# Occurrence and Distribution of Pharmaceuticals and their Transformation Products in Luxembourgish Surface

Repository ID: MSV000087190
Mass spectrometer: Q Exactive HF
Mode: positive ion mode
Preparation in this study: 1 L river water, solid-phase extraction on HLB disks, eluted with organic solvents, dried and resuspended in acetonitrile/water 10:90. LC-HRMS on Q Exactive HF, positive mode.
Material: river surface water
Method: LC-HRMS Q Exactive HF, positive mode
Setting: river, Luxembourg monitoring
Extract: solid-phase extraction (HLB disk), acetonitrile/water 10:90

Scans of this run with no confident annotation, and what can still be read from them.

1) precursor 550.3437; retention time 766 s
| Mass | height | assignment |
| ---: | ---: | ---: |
| 177.112 | 3 |  |
| 175.097 | 2 |  |
| 157.086 | 3 |  |
| 133.086 | 17 | C6H13O3+ |
| 131.071 | 11 | C6H11O3+ |
| 117.091 | 3 |  |
| 113.060 | 19 | C6H9O2+ |
| 105.043 | 3 |  |
| 104.042 | 4 |  |
| 103.039 | 20 | C4H7O3+ |
| 95.049 | 3 |  |
| 89.060 | 37 | C4H9O2+ |
| 87.044 | 100 | C4H7O2+ |
| 73.065 | 5 | C4H9O+ |
| 73.029 | 5 | C3H5O2+ |
| 69.034 | 2 |  |
| 59.049 | 4 |  |
Call: Likely formula C23H48O13 ([M+NH4]+, ion C23H52NO13+).

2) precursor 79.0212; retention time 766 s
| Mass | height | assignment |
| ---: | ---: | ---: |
| 79.021 | 100 | precursor |
| 63.998 | 63 |  |
| 62.990 | 2 |  |
| 62.019 | 6 |  |
| 61.011 | 22 | C2H5S+ |
Call: [M+H]+ of C2H6OS: Dimethyl sulfoxide, C[S+](C)[O-].
Ranked candidates for C2H6OS [M+H]+: 0.90 Dimethyl sulfoxide, C[S+](C)[O-]; 0.10 other

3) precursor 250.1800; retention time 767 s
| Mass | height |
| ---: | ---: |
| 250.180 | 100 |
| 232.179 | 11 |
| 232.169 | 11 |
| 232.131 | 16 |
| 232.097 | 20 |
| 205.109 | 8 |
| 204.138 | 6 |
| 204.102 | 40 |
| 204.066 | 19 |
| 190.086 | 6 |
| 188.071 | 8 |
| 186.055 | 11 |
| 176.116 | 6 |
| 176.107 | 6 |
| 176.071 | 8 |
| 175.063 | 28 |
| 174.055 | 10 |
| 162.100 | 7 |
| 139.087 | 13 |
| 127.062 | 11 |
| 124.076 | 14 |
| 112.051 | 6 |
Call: Tentative composition C15H24NO2+.

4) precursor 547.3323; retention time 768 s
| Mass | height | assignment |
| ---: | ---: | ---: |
| 177.112 | 3 |  |
| 133.086 | 38 | C6H13O3+ from *CCOCCOCCO |
| 131.071 | 2 |  |
| 89.060 | 100 | C4H9O2+ from *CCOCCO |
| 87.044 | 10 | C4H7O2+ |
Call: [M+H]+ of C24H50O13, probably dodecaethylene glycol, OCCOCCOCCOCCOCCOCCOCCOCCOCCOCCOCCOCCO. Likely class: Organooxygen compounds.
Ranked candidates for C24H50O13 [M+H]+: 0.84 dodecaethylene glycol, OCCOCCOCCOCCOCCOCCOCCOCCOCCOCCOCCOCCO; 0.16 other

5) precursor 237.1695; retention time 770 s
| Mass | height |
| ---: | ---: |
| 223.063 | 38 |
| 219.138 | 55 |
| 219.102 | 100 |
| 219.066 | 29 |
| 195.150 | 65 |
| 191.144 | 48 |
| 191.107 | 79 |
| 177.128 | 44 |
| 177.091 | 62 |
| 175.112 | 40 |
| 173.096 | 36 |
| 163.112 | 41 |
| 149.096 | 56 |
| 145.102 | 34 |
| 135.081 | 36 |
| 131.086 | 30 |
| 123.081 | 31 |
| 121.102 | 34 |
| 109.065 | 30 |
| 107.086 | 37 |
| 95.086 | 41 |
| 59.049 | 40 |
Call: The ion is C11H25O5+. This scan alone may not settle the call.

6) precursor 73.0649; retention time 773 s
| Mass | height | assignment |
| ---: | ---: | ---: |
| 73.065 | 54 | precursor |
| 58.042 | 3 |  |
| 55.055 | 100 | C4H7+ |
| 53.039 | 4 |  |
Call: Likely formula C4H8O ([M+H]+, ion C4H9O+).
Ranked candidates for C4H8O [M+H]+: 0.47 Butanone, CCC(C)=O; 0.11 2-methylpropanal, CC(C)C=O; 0.42 other

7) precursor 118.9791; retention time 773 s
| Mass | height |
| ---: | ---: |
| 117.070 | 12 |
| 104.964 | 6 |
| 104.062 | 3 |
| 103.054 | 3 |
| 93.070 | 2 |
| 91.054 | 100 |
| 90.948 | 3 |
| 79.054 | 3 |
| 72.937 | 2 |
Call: Formula: undetermined. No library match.

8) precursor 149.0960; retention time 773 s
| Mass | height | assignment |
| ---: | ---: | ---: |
| 149.096 | 100 | precursor |
| 131.086 | 10 | C10H11+ |
| 131.049 | 2 |  |
| 121.101 | 13 | C9H13+ |
| 121.065 | 36 | C8H9O+ |
| 121.040 | 6 |  |
| 121.029 | 41 |  |
| 111.044 | 2 |  |
| 109.065 | 4 | C7H9O+ |
| 107.086 | 13 | C8H11+ |
| 107.049 | 4 | C7H7O+ |
| 105.070 | 6 | C8H9+ |
| 105.034 | 3 | C7H5O+ |
| 103.054 | 2 |  |
| 93.070 | 18 | C7H9+ |
| 93.034 | 4 | C6H5O+ |
| 91.054 | 8 | C7H7+ |
| 81.070 | 3 | C6H9+ |
| 79.054 | 7 | C6H7+ |
| 69.034 | 3 | C4H5O+ |
| 65.039 | 5 | C5H5+ |
| 55.018 | 3 | C3H3O+ |
Call: The ion is C10H13O+.

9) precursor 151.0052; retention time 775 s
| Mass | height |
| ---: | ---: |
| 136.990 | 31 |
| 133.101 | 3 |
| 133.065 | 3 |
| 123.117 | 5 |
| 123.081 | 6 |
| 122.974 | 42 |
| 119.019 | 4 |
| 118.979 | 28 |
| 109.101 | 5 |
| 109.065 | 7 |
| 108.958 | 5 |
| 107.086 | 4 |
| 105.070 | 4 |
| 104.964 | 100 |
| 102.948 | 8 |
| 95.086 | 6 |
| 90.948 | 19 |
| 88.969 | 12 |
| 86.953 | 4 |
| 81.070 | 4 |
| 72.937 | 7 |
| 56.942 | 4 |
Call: Likely inorganic or metal-containing ion.

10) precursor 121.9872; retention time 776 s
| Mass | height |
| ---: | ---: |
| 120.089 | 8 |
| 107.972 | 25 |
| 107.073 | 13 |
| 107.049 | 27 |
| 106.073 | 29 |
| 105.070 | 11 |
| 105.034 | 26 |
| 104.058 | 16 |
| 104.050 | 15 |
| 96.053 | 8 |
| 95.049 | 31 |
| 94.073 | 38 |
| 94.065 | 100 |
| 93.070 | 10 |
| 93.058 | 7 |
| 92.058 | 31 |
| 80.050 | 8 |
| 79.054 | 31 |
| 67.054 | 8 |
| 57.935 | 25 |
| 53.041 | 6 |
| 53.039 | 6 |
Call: Formula: undetermined. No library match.

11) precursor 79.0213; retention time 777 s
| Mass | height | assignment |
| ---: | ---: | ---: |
| 79.021 | 100 | precursor |
| 63.998 | 63 |  |
| 62.990 | 2 |  |
| 62.019 | 5 |  |
| 61.011 | 22 | C2H5S+ |
Call: [M+H]+ of C2H6OS: Dimethyl sulfoxide, C[S+](C)[O-].
Ranked candidates for C2H6OS [M+H]+: 0.90 Dimethyl sulfoxide, C[S+](C)[O-]; 0.10 other

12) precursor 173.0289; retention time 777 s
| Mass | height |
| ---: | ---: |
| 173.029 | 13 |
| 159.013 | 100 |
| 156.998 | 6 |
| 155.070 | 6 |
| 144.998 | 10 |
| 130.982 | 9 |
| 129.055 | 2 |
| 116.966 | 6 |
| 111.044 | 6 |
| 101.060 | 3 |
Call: Mass differences fit C2H4 to 144.998. Formula: undetermined. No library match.

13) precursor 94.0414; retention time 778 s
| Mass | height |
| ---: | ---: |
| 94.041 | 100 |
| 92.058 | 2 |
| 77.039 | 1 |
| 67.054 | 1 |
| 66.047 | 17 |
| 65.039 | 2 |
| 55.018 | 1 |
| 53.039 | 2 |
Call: Mass differences fit CO to 66.047. By mass alone: 65.039 C5H5+, 53.039 C4H5+. Formula: undetermined. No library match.

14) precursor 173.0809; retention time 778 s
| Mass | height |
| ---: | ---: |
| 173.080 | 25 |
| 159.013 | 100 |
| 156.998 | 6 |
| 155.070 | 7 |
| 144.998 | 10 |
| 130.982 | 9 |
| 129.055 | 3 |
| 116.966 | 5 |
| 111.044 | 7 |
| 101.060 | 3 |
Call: Tentative composition C8H13O4+. May be an in-source fragment. Much of the strong signal is not assigned to this ion.

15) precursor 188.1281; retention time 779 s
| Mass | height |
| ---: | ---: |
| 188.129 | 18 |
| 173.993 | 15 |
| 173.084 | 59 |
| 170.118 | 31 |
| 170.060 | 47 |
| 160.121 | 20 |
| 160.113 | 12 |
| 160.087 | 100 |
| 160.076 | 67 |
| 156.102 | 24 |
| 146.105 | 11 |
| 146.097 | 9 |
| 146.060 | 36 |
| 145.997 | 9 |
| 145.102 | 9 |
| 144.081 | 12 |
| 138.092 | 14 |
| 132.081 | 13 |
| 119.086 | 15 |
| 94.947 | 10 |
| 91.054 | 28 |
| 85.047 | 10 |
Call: Likely formula C9H17NO3 ([M+H]+, ion C9H18NO3+).
